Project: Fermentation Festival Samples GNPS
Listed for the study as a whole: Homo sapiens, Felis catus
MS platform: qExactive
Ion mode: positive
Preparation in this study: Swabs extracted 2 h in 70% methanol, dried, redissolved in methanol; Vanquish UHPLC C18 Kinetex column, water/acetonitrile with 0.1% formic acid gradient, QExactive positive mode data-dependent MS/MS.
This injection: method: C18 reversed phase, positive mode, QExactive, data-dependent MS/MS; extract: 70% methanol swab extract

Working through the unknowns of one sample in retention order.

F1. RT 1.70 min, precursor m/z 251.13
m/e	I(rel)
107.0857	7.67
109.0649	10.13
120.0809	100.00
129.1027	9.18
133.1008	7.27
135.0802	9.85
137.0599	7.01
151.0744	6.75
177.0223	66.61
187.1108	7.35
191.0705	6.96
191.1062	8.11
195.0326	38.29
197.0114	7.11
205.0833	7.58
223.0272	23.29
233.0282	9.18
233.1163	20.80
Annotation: By mass alone: 133.1008 C10H13+, 120.0809 C8H10N+, 107.0857 C8H11+. Often a marker: 120.0809 (phenylalanine immonium); isomers are possible.

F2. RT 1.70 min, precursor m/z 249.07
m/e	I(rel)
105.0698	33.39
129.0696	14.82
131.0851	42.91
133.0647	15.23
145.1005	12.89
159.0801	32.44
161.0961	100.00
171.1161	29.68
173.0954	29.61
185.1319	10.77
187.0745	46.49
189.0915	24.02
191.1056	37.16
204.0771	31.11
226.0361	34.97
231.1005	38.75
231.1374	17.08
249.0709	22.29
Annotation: By mass alone: 145.1005 C11H13+, 131.0851 C10H11+, 129.0696 C10H9+, 105.0698 C8H9+.

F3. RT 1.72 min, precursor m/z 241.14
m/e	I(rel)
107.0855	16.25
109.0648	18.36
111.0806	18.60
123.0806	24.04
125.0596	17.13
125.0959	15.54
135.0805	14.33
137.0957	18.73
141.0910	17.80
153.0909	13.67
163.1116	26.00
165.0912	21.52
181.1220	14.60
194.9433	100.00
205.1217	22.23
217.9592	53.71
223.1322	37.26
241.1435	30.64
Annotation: Unassigned.

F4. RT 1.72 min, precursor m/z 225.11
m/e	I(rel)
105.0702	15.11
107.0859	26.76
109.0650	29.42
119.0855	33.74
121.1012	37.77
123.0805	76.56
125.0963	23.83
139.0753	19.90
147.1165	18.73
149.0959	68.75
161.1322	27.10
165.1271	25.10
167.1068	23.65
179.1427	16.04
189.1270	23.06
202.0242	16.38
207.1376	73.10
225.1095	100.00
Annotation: By mass alone: 149.0959 C10H13O+, 147.1165 C11H15+, 125.0963 C8H13O+.

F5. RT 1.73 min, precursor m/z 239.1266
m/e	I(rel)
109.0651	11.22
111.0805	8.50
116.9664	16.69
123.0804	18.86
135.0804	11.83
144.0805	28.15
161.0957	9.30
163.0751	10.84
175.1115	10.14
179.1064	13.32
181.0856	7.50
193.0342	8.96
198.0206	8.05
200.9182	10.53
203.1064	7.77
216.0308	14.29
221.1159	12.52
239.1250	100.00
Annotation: By mass alone: 144.0805 C10H10N+, 135.0804 C9H11O+, 123.0804 C8H11O+, 111.0805 C7H11O+, 109.0651 C7H9O+.

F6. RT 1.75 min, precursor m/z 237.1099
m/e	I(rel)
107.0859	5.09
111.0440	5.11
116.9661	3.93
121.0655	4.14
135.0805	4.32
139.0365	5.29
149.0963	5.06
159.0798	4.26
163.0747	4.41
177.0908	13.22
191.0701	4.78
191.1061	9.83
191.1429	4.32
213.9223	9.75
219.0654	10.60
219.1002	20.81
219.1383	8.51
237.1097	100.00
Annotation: By mass alone: 111.0440 C6H7O2+, 107.0859 C8H11+.

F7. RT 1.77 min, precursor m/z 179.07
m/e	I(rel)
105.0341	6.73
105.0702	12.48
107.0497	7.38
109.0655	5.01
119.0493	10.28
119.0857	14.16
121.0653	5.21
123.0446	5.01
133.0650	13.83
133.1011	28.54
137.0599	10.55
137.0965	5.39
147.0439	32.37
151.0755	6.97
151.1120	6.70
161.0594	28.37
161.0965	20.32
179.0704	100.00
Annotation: By mass alone: 151.0755 C9H11O2+, 123.0446 C7H7O2+, 121.0653 C8H9O+, 119.0857 C9H11+, 107.0497 C7H7O+, 105.0702 C8H9+.

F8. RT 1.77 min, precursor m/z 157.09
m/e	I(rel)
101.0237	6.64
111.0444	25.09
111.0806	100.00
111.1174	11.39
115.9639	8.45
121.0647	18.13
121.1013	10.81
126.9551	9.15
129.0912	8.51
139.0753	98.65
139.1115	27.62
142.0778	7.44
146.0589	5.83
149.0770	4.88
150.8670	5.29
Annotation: Unknown.

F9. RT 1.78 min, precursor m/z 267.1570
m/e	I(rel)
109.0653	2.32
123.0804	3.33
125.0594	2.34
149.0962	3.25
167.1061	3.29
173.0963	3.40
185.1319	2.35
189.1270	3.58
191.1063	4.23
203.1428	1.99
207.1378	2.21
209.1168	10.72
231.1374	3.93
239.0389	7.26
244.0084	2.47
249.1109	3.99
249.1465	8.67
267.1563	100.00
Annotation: No annotation.

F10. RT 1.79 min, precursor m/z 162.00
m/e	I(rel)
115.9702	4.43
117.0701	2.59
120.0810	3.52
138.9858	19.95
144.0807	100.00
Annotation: Likely inorganic or metal-containing ion. This scan alone may not settle the call. Estimated probability 0.78.

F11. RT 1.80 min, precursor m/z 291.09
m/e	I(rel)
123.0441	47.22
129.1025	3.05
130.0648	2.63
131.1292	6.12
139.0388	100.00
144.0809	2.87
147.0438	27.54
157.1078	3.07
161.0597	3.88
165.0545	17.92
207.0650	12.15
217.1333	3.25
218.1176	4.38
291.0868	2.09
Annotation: By mass alone: 139.0388 C7H7O3+, 123.0441 C7H7O2+.

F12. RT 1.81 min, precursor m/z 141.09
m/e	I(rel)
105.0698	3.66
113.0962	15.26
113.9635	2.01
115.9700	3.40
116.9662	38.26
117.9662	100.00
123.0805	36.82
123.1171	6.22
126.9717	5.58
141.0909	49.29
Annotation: By mass alone: 123.0805 C8H11O+, 113.0962 C7H13O+.

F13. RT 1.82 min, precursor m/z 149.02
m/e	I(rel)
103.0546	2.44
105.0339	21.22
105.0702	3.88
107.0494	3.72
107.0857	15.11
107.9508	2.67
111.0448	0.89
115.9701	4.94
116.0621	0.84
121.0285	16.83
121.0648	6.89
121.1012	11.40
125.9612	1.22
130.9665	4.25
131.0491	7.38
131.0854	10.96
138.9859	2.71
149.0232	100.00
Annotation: No annotation.

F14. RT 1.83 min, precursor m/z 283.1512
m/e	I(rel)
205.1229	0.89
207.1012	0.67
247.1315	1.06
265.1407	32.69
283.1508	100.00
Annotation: No confident match or formula.

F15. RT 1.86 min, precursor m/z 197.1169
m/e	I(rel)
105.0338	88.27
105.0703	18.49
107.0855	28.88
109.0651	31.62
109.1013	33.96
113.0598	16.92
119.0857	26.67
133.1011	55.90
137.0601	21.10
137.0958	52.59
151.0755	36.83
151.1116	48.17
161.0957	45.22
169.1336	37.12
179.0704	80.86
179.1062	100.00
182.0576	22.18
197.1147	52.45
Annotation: By mass alone: 151.1116 C10H15O+, 137.0958 C9H13O+, 137.0601 C8H9O2+, 133.1011 C10H13+, 119.0857 C9H11+, 113.0598 C6H9O2+, 109.1013 C8H13+, 109.0651 C7H9O+, 107.0855 C8H11+, 105.0703 C8H9+.

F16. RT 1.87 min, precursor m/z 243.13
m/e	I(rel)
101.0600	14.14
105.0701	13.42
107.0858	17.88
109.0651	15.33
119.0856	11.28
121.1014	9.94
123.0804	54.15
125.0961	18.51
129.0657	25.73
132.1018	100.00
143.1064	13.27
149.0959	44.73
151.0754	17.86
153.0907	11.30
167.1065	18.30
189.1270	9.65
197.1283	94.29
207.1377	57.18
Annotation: By mass alone: 143.1064 C8H15O2+, 132.1018 C6H14NO2+, 101.0600 C5H9O2+.

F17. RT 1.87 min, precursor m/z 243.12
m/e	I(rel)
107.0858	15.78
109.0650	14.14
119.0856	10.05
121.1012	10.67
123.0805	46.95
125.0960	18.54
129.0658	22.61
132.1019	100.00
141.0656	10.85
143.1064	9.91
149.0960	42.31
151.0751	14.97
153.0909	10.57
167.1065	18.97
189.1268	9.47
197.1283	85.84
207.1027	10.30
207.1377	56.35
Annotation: By mass alone: 143.1064 C8H15O2+, 132.1019 C6H14NO2+, 119.0856 C9H11+, 107.0858 C8H11+.

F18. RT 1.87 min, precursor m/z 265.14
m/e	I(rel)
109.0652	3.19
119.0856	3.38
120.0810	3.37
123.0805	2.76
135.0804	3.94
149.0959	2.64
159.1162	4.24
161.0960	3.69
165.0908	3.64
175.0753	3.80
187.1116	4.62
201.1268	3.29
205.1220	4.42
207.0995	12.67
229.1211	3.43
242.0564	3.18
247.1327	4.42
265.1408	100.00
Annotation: By mass alone: 123.0805 C8H11O+, 109.0652 C7H9O+.

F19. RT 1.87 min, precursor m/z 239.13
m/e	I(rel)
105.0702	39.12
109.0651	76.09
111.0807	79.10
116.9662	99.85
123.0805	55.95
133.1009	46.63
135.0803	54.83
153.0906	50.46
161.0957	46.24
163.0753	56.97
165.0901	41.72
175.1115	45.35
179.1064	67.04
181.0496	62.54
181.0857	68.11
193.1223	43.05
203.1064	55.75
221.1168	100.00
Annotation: By mass alone: 133.1009 C10H13+, 109.0651 C7H9O+, 105.0702 C8H9+.

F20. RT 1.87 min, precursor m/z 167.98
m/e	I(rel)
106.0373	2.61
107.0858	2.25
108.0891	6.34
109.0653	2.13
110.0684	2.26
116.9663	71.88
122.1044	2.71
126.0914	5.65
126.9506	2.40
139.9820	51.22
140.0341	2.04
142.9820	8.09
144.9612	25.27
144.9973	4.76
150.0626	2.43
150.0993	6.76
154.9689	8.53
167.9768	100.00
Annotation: Likely inorganic or metal-containing ion. Estimated probability 0.80.

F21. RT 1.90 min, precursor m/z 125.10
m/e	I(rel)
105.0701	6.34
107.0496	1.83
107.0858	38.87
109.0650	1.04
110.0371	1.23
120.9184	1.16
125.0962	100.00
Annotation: No confident match or formula.

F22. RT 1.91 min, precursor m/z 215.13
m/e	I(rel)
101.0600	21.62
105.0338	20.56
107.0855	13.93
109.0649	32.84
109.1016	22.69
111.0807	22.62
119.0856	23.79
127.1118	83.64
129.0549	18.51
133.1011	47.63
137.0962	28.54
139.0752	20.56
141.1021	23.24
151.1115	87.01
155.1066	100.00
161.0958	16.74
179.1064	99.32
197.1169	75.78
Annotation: By mass alone: 137.0962 C9H13O+, 129.0549 C6H9O3+, 111.0807 C7H11O+, 109.1016 C8H13+, 107.0855 C8H11+, 101.0600 C5H9O2+.

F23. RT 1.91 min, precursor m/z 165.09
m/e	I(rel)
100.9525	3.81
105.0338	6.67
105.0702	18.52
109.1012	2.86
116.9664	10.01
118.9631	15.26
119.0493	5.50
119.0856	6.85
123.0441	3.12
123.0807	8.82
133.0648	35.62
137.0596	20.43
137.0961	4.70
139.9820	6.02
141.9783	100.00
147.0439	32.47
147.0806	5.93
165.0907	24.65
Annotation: By mass alone: 123.0807 C8H11O+, 119.0856 C9H11+, 105.0702 C8H9+.

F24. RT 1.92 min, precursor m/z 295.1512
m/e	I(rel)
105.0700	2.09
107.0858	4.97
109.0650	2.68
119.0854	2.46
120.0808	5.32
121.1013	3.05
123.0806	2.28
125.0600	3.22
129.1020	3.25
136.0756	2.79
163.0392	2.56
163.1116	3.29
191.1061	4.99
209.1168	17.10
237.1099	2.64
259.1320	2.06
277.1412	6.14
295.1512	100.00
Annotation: By mass alone: 136.0756 C8H10NO+, 129.1020 C6H13N2O+, 125.0600 C7H9O2+, 123.0806 C8H11O+, 121.1013 C9H13+, 120.0808 C8H10N+, 119.0854 C9H11+, 109.0650 C7H9O+, 107.0858 C8H11+, 105.0700 C8H9+. Often a marker: 136.0756 (tyrosine immonium), 120.0808 (phenylalanine immonium); isomers are possible.

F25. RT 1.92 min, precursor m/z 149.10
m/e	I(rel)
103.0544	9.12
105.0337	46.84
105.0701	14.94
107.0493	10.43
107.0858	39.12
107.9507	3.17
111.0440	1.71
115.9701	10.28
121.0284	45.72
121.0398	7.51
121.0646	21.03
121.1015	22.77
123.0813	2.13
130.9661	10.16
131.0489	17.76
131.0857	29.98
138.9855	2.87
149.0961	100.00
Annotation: Not annotated.
